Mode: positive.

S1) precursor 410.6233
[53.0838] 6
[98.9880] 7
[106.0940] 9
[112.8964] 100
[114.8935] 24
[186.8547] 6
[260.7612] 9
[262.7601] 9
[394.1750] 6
Reads as inorganic or metal-containing ion. This scan alone may not settle the call. tR 1303 s. Energy setting: 35.

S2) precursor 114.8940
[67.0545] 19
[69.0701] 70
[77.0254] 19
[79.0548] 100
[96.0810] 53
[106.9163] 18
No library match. No formula scored well. tR 1303 s. Energy setting: 35.

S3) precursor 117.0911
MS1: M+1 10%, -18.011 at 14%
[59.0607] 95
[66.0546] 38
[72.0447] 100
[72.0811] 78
C6H13O2+; most likely C6H12O2 as [M+H]+. No structure assigned. Much of the strong signal is not assigned to this ion. tR 1302 s. Energy setting: 35.

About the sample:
Species: Vibrio cholerae
Acquired on: Thermo Fusion Orbitrap
Study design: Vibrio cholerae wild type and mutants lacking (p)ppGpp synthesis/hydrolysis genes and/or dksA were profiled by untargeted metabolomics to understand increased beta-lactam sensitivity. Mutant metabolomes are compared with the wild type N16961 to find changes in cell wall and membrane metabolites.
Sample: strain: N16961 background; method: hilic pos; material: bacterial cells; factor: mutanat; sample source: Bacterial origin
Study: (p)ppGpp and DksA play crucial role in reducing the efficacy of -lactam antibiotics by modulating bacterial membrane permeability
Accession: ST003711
